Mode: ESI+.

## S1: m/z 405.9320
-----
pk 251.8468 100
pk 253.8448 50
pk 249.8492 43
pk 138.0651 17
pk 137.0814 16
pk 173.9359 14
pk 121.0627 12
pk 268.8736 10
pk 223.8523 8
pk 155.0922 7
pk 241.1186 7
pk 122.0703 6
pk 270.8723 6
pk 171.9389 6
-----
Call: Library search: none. No formula scored well. Low-mass fragments fit 155.0922 C6H11N4O+. Eluted at 6.7 min.

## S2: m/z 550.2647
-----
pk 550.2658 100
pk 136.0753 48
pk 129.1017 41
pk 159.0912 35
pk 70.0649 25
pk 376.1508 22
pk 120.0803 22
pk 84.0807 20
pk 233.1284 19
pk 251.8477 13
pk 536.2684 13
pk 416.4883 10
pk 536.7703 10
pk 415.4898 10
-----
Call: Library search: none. No formula scored well. Low-mass fragments fit 159.0912 C10H11N2+, 136.0753 C8H10NO+, 120.0803 C8H10N+, 84.0807 C5H10N+, 70.0649 C4H8N+. Commonly read as 159.0912 (tryptophan immonium), 136.0753 (tyrosine immonium), 120.0803 (phenylalanine immonium), though other structures fit. Eluted at 6.7 min.

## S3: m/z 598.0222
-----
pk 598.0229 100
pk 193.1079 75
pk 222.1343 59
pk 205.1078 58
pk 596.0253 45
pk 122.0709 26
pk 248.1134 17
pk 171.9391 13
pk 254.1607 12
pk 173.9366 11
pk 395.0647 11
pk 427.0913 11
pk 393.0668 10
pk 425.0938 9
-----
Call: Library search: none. No formula scored well. Low-mass fragments fit 122.0709 C6H8N3+. Eluted at 6.7 min.

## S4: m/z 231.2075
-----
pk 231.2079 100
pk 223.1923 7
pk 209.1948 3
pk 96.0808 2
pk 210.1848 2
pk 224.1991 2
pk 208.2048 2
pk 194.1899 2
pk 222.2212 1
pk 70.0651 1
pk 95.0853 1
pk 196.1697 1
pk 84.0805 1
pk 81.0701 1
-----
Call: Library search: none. No formula scored well. Mass differences fit H2O + NH3 to 196.1697. Low-mass fragments fit 95.0853 C7H11+, 84.0805 C5H10N+, 81.0701 C6H9+, 70.0651 C4H8N+. Commonly read as 70.0651 (proline immonium), though other structures fit. Eluted at 6.8 min.

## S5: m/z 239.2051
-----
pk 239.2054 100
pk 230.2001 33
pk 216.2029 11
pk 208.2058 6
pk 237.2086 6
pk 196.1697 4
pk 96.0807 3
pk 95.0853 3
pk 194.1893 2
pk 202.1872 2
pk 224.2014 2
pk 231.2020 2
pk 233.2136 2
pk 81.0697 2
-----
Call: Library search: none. No formula scored well. Eluted at 6.8 min.

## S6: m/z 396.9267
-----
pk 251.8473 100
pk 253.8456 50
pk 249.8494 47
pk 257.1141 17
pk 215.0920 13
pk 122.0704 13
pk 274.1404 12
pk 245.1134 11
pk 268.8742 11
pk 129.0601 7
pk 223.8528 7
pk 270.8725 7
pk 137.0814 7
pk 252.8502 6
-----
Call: Reads as inorganic or metal-containing ion. This scan alone may not settle the call. (p = 0.78). Eluted at 6.8 min.

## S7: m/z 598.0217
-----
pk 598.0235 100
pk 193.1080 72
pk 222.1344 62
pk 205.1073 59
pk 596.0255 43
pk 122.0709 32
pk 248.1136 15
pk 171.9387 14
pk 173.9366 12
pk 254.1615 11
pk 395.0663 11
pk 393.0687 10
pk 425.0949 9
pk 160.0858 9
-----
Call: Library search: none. No formula scored well. Low-mass fragments fit 122.0709 C6H8N3+. Eluted at 6.8 min.

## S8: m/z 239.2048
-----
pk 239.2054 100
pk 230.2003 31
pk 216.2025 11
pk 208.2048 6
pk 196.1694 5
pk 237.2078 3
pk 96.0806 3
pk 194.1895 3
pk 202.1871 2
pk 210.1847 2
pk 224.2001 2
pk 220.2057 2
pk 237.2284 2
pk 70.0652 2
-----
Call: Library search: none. No formula scored well. Eluted at 6.8 min.

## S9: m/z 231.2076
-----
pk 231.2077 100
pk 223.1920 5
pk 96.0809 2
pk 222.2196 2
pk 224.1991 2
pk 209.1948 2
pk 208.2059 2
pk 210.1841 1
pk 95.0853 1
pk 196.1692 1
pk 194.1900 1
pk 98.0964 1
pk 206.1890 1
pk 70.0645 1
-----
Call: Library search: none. No formula scored well. Mass differences fit H2O + NH3 to 196.1692. Low-mass fragments fit 98.0964 C6H12N+, 95.0853 C7H11+, 70.0645 C4H8N+. Commonly read as 70.0645 (proline immonium), though other structures fit. Eluted at 6.8 min.

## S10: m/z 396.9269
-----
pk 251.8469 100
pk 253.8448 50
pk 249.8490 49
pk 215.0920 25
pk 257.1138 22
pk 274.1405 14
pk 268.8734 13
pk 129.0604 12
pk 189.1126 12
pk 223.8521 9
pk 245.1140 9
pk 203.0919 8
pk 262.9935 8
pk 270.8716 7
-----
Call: Reads as inorganic or metal-containing ion. This scan alone may not settle the call. (p = 0.78). Eluted at 6.8 min.

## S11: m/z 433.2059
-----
pk 433.2065 100 "precursor"
pk 155.0695 61 "C8H11O3+"
pk 251.8470 25
pk 111.0437 20 "C6H7O2+"
pk 173.0804 13 "C8H13O4+"
pk 253.8456 12
pk 249.8486 9
pk 217.1061 8 "C10H17O5+"
pk 156.0735 6
pk 389.1809 5 "C18H29O9+"
pk 83.0487 4 "C5H7O+"
pk 127.0755 4 "C7H11O2+"
pk 113.0593 3 "C6H9O2+"
-----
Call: [M+H]+ of C20H32O10; best candidate, uncertain: 1,4,7,14,17,20-hexaoxacyclohexacosane-8,13,21,26-tetrone, O=C1CCCCC(=O)OCCOCCOC(=O)CCCCC(=O)OCCOCCO1. (p = 0.63). Eluted at 7.0 min.
Possible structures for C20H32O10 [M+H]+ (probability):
1,4,7,14,17,20-hexaoxacyclohexacosane-8,13,21,26-tetrone, O=C1CCCCC(=O)OCCOCCOC(=O)CCCCC(=O)OCCOCCO1: 0.63
not listed: 0.37

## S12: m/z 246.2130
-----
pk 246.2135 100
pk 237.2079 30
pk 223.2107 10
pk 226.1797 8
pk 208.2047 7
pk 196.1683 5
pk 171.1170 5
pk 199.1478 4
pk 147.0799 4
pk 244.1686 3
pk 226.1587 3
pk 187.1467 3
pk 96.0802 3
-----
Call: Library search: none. No formula scored well. Eluted at 7.0 min.

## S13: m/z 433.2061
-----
pk 433.2064 100 "precursor"
pk 155.0698 67 "C8H11O3+"
pk 251.8469 22
pk 111.0435 20 "C6H7O2+"
pk 173.0802 14 "C8H13O4+"
pk 249.8490 10
pk 253.8453 9
pk 127.0747 7 "C7H11O2+"
pk 217.1067 6 "C10H17O5+"
pk 156.0729 5
pk 83.0491 5 "C5H7O+"
pk 389.1800 4 "C18H29O9+"
pk 171.9396 4
pk 173.9364 4
-----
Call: [M+H]+ of C20H32O10; best candidate, uncertain: 1,4,7,14,17,20-hexaoxacyclohexacosane-8,13,21,26-tetrone, O=C1CCCCC(=O)OCCOCCOC(=O)CCCCC(=O)OCCOCCO1. (p = 0.62). Eluted at 7.0 min.
Possible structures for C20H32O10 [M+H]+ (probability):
1,4,7,14,17,20-hexaoxacyclohexacosane-8,13,21,26-tetrone, O=C1CCCCC(=O)OCCOCCOC(=O)CCCCC(=O)OCCOCCO1: 0.62
not listed: 0.38

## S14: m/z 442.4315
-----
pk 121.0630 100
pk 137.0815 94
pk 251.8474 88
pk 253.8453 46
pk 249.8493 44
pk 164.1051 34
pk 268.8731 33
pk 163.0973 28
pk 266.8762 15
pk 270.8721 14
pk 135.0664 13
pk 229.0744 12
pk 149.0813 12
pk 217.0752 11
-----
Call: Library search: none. No formula scored well. Low-mass fragments fit 163.0973 C8H11N4+, 135.0664 C6H7N4+. Eluted at 7.1 min.

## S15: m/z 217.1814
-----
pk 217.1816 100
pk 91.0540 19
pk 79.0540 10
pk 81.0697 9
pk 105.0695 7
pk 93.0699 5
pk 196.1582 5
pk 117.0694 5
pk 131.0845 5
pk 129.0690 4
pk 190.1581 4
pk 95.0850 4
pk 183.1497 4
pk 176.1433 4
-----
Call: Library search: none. No formula scored well. Eluted at 7.5 min.

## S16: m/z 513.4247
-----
pk 132.1015 100 "C6H14NO2+"
pk 513.4258 98 "precursor"
pk 86.0962 50 "C5H12N+"
pk 382.3312 17 "C23H44NO3+"
pk 95.0850 11 "C7H11+"
pk 135.1172 9 "C10H15+"
pk 251.2369 8 "C17H31O+"
pk 81.0697 7 "C6H9+"
pk 97.1006 7 "C7H13+"
pk 83.0853 7 "C6H11+"
pk 383.3329 7
pk 133.1043 7
pk 109.0999 6
pk 107.0848 6 "C8H11+"
-----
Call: Ion C29H57N2O5+, likely [M+H]+ of C29H56N2O5; structure open. Likely class: Carboxylic acids and derivatives. (p = 0.81). Eluted at 7.5 min.

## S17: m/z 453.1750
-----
pk 453.1750 100 "precursor"
pk 193.0490 44 "C10H9O4+"
pk 155.0696 27 "C8H11O3+"
pk 149.0230 26 "C8H5O3+"
pk 237.0755 18 "C12H13O5+"
pk 281.1014 10 "C14H17O6+"
pk 111.0432 9 "C6H7O2+"
pk 409.1483 6 "C20H25O9+"
pk 255.0854 5 "C12H15O6+"
pk 194.0523 4
pk 83.0493 4 "C5H7O+"
pk 127.0753 3 "C7H11O2+"
pk 150.0253 3
-----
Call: Best ion formula, uncertain: C22H29O10+. (p = 0.81). Eluted at 7.5 min.

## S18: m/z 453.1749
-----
pk 453.1749 100 "precursor"
pk 193.0486 58 "C10H9O4+"
pk 149.0229 35 "C8H5O3+"
pk 155.0694 35 "C8H11O3+"
pk 237.0755 19 "C12H13O5+"
pk 281.1015 14 "C14H17O6+"
pk 111.0436 13 "C6H7O2+"
pk 83.0491 8 "C5H7O+"
pk 409.1483 6 "C20H25O9+"
pk 127.0750 5 "C7H11O2+"
pk 194.0516 5
pk 255.0856 5 "C12H15O6+"
pk 113.0584 5
-----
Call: Best ion formula, uncertain: C22H29O10+. (p = 0.81). Eluted at 7.5 min.

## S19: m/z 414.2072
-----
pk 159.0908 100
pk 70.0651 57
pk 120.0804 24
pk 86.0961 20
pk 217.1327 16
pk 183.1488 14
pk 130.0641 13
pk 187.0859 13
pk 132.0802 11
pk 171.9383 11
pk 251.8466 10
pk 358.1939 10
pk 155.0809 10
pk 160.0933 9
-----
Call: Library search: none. No formula scored well. Low-mass fragments fit 159.0908 C10H11N2+, 132.0802 C9H10N+, 120.0804 C8H10N+, 86.0961 C5H12N+, 70.0651 C4H8N+. Commonly read as 159.0908 (tryptophan immonium), 120.0804 (phenylalanine immonium), 86.0961 (leucine or isoleucine immonium), though other structures fit. Eluted at 7.6 min.

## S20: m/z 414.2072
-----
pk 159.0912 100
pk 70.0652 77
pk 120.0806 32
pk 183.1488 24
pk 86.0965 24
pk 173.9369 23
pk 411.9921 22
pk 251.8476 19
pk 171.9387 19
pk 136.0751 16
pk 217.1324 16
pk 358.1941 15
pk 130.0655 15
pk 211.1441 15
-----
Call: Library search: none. No formula scored well. Low-mass fragments fit 159.0912 C10H11N2+, 130.0655 C9H8N+, 120.0806 C8H10N+, 86.0965 C5H12N+, 70.0652 C4H8N+. Commonly read as 159.0912 (tryptophan immonium), 120.0806 (phenylalanine immonium), 86.0965 (leucine or isoleucine immonium), though other structures fit. Eluted at 7.6 min.

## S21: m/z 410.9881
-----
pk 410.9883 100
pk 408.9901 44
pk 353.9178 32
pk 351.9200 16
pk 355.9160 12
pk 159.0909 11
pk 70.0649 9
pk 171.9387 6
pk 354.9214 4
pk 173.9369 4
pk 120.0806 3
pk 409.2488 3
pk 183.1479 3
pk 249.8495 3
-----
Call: Reads as inorganic or metal-containing ion. (p = 0.80). Eluted at 7.6 min.

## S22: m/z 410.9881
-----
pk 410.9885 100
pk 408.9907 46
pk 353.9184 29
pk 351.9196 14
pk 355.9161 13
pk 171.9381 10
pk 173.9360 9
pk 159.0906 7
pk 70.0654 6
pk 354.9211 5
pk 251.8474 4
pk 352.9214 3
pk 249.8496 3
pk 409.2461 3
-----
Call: Reads as inorganic or metal-containing ion. (p = 0.80). Eluted at 7.7 min.

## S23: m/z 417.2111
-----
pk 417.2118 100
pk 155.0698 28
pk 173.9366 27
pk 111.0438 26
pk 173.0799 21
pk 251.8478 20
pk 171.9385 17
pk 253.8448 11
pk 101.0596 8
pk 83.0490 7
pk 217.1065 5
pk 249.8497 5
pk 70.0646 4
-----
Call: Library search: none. No formula scored well. Low-mass fragments fit 155.0698 C8H11O3+, 111.0438 C6H7O2+, 101.0596 C5H9O2+, 83.0490 C5H7O+, 70.0646 C4H8N+. Commonly read as 70.0646 (proline immonium), though other structures fit. Eluted at 7.8 min.

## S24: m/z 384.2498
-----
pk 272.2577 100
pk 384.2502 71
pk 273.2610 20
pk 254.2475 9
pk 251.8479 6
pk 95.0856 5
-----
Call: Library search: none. Ranked ion formulas (unconfirmed): C19H34N3O5+ 0.17. Low-mass fragments fit 95.0856 C7H11+. Eluted at 7.9 min.

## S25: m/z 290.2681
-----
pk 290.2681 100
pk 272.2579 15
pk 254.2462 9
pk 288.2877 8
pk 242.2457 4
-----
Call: Ion C16H36NO3+, likely [M+H]+ of C16H35NO3; structure open. Eluted at 7.9 min.

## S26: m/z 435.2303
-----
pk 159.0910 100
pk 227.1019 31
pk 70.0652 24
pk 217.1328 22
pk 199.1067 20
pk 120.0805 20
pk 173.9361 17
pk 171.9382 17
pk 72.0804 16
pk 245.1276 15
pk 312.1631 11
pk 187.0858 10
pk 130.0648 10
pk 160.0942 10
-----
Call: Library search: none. No formula scored well. Low-mass fragments fit 159.0910 C10H11N2+, 130.0648 C9H8N+, 120.0805 C8H10N+, 72.0804 C4H10N+, 70.0652 C4H8N+. Commonly read as 159.0910 (tryptophan immonium), 120.0805 (phenylalanine immonium), 70.0652 (proline immonium), though other structures fit. Eluted at 8.1 min.

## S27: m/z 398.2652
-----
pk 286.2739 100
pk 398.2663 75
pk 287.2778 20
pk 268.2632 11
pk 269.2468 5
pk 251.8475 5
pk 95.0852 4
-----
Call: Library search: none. Ranked ion formulas (unconfirmed): C20H36N3O5+ 0.48. Eluted at 8.2 min.

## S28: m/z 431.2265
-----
pk 431.2271 100 "precursor"
pk 155.0695 36 "C8H11O3+"
pk 111.0436 27 "C6H7O2+"
pk 173.0801 25 "C8H13O4+"
pk 173.9367 12
pk 171.9384 11
pk 217.1064 11 "C10H17O5+"
pk 101.0594 9 "C5H9O2+"
pk 133.0641 7 "C9H9O+"
pk 83.0490 5 "C5H7O+"
pk 129.0544 3 "C6H9O3+"
pk 127.0744 3 "C7H11O2+"
pk 345.1538 3 "C16H25O8+"
pk 174.0839 3
-----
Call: Best ion formula, uncertain: C21H35O9+. Another ion of the same compound would help confirm this. (p = 0.77). Eluted at 8.3 min.

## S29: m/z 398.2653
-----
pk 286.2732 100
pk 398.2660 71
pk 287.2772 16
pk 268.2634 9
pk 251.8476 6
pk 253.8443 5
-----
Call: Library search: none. Ranked ion formulas (unconfirmed): C20H36N3O5+ 0.22. Eluted at 8.3 min.

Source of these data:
Source: Stylissa (sponge)
Sample: material: frozen sponge tissue; setting: Guam; method: C18 reversed phase, positive ESI, Bruker ImpactII Qq-TOF; extract: dichloromethane-methanol (1:1)
Dataset: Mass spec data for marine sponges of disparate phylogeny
